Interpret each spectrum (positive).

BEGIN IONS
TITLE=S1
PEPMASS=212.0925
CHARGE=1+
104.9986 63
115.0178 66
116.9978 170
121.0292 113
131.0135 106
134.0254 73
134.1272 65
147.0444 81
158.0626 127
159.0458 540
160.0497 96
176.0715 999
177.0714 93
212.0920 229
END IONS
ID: Losses from the precursor: 2 H2O to 176.0715, C3H9NO2 to 121.0292. Low-mass fragments fit 134.1272 C5H16N3O+. Tentative formulas, best first: C7H18NO4S+ (45% of fragment height). Elutes at 13.0 min. CE 14.5.

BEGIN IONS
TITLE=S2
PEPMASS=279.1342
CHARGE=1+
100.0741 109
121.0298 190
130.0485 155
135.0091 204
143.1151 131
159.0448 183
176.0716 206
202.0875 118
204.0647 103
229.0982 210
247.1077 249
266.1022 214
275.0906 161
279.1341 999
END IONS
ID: Losses from the precursor: CH4O to 247.1077. Low-mass fragments fit 130.0485 C5H8NO3+. Elutes at 13.0 min. CE 20.

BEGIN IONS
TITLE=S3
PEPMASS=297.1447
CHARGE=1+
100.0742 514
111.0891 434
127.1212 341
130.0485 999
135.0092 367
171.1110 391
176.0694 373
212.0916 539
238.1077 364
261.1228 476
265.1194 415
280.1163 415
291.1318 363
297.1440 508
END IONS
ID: Losses from the precursor: CH4O to 265.1194, 2 H2O to 261.1228. Low-mass fragments fit 130.0485 C5H8NO3+, 127.1212 C7H15N2+. Elutes at 12.8 min. CE 21.

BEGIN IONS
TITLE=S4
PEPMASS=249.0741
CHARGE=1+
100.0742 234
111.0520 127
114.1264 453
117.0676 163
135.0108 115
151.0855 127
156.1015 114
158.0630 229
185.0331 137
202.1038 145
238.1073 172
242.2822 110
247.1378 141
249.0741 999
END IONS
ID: Unassigned. Elutes at 13.0 min. CE 17.

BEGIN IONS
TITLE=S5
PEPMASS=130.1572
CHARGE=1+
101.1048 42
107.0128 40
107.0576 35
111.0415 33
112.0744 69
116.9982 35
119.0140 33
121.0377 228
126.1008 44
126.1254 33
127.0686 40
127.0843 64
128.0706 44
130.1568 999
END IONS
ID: Unassigned. Elutes at 13.0 min. CE 8.

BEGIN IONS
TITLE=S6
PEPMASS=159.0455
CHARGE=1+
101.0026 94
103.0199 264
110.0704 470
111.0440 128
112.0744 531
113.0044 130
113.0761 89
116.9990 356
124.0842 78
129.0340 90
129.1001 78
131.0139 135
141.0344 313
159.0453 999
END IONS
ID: Losses from the precursor: H2O to 141.0344, C2H4 to 131.0139, C3H6 to 116.9990, C2H6O to 113.0044. Low-mass fragments fit 111.0440 C6H7O2+. Elutes at 13.0 min. CE 10.

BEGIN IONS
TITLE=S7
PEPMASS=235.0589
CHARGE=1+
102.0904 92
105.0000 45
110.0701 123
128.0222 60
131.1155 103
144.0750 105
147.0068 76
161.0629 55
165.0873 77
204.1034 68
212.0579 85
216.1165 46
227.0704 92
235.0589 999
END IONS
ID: Low-mass fragments fit 144.0750 C5H10N3O2+, 110.0701 C5H8N3+. Possible markers: 110.0701 (histidine immonium). Elutes at 13.0 min. CE 16.

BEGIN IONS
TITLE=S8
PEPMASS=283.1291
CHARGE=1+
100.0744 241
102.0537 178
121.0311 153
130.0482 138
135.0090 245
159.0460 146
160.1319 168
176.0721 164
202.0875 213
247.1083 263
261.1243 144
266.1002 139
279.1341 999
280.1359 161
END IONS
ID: Likely metal adduct ion. (p = 0.54). Elutes at 13.0 min. CE 20.

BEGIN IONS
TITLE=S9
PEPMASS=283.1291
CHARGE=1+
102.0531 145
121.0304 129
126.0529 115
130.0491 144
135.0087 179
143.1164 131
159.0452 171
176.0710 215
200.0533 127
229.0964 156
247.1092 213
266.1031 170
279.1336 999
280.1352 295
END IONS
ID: Best ion formula, uncertain: C10H23N2O5S+. This scan alone may not settle the call. Elutes at 12.8 min. CE 20.

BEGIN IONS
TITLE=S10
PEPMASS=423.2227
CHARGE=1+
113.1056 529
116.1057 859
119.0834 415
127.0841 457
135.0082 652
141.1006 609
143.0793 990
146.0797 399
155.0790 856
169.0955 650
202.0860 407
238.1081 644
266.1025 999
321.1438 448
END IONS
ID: Low-mass fragments fit 146.0797 C6H12NO3+, 113.1056 C6H13N2+. Elutes at 13.0 min. CE 31.

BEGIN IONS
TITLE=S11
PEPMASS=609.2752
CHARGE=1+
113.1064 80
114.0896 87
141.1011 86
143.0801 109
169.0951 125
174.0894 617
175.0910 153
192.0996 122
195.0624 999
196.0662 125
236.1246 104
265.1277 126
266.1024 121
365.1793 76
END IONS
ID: [M+H]+ of C33H40N2O9; best candidate, uncertain: Reserpine, COC(=O)C1C2CC3c4[nH]c5cc(OC)ccc5c4CCN3CC2CC(OC(=O)c2cc(OC)c(OC)c(OC)c2)C1OC. (p = 0.62). Elutes at 12.9 min. CE 46.
Ranked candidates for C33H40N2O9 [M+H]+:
- 62% Reserpine, COC(=O)C1C2CC3c4[nH]c5cc(OC)ccc5c4CCN3CC2CC(OC(=O)c2cc(OC)c(OC)c(OC)c2)C1OC
- 12% Methoserpidine, COC(=O)C1C2CC3c4[nH]c5ccc(OC)cc5c4CCN3CC2CC(OC(=O)c2cc(OC)c(OC)c(OC)c2)C1OC
- 26% other
Peaks:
- 365.1793 C16H29O9+
- 266.1024 C16H14N2O2+•
- 265.1277 C14H19NO4+•
- 195.0624 C10H11O4+
- 192.0996 C11H14NO2+
- 174.0894 C11H12NO+
- 169.0951 C8H13N2O2+
- 143.0801 C6H11N2O2+
- 141.1011 C7H13N2O+
- 114.0896 C6H12NO+
- 113.1064 C6H13N2+

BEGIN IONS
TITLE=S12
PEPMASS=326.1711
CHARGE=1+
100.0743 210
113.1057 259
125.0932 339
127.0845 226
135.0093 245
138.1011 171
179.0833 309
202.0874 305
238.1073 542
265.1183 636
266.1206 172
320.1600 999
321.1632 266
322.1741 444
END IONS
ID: Low-mass fragments fit 138.1011 C7H12N3+, 113.1057 C6H13N2+. Elutes at 13.1 min. CE 24.

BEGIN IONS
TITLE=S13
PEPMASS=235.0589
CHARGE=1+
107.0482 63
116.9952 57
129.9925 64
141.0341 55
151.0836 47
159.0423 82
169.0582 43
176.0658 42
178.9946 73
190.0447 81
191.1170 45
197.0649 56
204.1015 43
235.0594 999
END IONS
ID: No confident match or formula. Elutes at 12.8 min. CE 16.

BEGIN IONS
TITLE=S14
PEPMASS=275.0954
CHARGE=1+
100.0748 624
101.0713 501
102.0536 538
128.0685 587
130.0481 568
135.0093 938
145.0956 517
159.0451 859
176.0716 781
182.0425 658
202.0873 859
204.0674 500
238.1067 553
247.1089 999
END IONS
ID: Low-mass fragments fit 145.0956 C6H13N2O2+, 130.0481 C5H8NO3+, 102.0536 C4H8NO2+. Elutes at 13.0 min. CE 20.

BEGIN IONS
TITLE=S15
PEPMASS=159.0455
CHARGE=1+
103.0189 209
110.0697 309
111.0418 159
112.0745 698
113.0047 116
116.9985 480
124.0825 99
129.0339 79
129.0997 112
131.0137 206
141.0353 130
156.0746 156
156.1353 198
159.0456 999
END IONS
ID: Losses from the precursor: H2O to 141.0353, C2H4 to 131.0137, C3H6 to 116.9985, CH4S to 111.0418. Low-mass fragments fit 110.0697 C5H8N3+. Possible markers: 110.0697 (histidine immonium). Elutes at 12.8 min. CE 10.

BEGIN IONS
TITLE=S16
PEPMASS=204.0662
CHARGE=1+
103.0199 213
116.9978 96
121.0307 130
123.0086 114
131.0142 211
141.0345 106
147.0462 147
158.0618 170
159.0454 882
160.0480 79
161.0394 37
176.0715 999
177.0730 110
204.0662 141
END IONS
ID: Losses from the precursor: CO to 176.0715, CH3NO to 159.0454, CH2O2 to 158.0618. Elutes at 12.8 min. CE 14.

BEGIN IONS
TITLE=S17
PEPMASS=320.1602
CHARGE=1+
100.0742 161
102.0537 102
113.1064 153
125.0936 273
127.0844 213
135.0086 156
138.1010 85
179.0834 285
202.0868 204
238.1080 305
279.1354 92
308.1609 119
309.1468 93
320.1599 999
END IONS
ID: Low-mass fragments fit 138.1010 C7H12N3+, 113.1064 C6H13N2+, 102.0537 C4H8NO2+. Elutes at 12.9 min. CE 23.

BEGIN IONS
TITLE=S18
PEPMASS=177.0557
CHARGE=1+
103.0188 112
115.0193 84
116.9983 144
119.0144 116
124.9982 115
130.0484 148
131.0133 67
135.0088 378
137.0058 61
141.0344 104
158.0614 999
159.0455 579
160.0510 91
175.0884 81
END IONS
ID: Reads as aluminium adduct ion (AlC5H12NO4+). This scan alone may not settle the call. (p = 0.71). Elutes at 12.8 min. CE 11.7.

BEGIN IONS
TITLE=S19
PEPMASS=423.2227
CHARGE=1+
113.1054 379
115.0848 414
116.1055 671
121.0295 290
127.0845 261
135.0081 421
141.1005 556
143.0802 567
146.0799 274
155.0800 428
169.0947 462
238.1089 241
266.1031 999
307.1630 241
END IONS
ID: Low-mass fragments fit 146.0799 C6H12NO3+, 143.0802 C6H11N2O2+, 115.0848 C5H11N2O+. Elutes at 12.8 min. CE 31.

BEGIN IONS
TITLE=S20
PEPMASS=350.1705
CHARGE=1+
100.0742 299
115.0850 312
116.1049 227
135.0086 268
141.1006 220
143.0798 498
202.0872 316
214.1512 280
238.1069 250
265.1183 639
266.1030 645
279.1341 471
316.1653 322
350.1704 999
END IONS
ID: Low-mass fragments fit 143.0798 C6H11N2O2+, 115.0850 C5H11N2O+. Elutes at 12.7 min. CE 26.

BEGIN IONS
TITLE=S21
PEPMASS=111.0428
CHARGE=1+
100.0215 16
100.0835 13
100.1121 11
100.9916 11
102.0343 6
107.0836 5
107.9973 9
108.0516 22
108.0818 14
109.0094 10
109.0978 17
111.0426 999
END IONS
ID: Best ion formula, uncertain: C6H7O2+. May be an in-source fragment. Elutes at 13.0 min. CE 6.

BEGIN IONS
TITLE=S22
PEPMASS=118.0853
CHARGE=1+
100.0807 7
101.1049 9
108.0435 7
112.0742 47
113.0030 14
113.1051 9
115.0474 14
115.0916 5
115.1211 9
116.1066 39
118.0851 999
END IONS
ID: Composition C5H12NO2+; not identified further. This scan alone may not settle the call. Elutes at 13.0 min. CE 7.

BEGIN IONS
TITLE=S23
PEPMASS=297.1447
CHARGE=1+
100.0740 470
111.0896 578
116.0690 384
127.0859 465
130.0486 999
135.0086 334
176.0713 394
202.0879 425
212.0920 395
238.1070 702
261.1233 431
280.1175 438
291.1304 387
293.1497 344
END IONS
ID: Losses from the precursor: NH3 to 280.1175, 2 H2O to 261.1233. Low-mass fragments fit 130.0486 C5H8NO3+, 127.0859 C6H11N2O+, 116.0690 C5H10NO2+. Elutes at 13.0 min. CE 21.

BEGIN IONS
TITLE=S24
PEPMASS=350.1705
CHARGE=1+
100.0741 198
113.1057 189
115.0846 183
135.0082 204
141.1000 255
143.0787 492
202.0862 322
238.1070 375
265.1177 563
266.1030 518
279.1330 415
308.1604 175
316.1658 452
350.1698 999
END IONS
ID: Losses from the precursor: C2H2O to 308.1604. Low-mass fragments fit 113.1057 C6H13N2+. Elutes at 13.0 min. CE 26.

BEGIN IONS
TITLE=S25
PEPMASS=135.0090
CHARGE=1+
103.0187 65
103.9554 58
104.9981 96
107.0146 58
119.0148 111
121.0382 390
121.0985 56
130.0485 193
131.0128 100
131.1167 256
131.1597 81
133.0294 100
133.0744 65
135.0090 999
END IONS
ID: Losses from the precursor: CO to 107.0146, CH2O to 104.9981. Elutes at 12.9 min. CE 8.

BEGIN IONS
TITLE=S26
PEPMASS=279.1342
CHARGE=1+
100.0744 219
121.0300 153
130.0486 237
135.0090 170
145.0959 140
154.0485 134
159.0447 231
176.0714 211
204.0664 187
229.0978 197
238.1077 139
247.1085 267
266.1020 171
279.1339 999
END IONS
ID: Losses from the precursor: CH4O to 247.1085. Low-mass fragments fit 145.0959 C6H13N2O2+, 130.0486 C5H8NO3+. Elutes at 12.7 min. CE 20.

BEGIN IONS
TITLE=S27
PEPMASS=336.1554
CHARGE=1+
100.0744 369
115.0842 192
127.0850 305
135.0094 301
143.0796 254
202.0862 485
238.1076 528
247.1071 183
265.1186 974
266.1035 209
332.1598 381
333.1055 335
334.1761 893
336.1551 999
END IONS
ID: Low-mass fragments fit 143.0796 C6H11N2O2+. Elutes at 12.9 min. CE 24.

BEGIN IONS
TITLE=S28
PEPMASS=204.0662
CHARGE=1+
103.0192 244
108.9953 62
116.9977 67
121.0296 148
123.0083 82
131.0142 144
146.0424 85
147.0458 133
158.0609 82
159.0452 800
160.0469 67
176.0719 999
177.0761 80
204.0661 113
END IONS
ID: Losses from the precursor: CO to 176.0719, CH3NO to 159.0452. Elutes at 13.0 min. CE 14.

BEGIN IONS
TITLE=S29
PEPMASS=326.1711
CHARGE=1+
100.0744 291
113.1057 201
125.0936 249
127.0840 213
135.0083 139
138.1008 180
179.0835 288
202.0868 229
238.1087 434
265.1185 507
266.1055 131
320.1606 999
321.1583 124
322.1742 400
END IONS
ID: Low-mass fragments fit 138.1008 C7H12N3+, 113.1057 C6H13N2+. Elutes at 12.8 min. CE 24.

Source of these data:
Organism: Homo sapiens
Instrument: Agilent 6550 QTOF
Material: follicular fluid
Method: HILIC positive mode
Sample: sample source: Follicular fluid; fertility status: Control
Study: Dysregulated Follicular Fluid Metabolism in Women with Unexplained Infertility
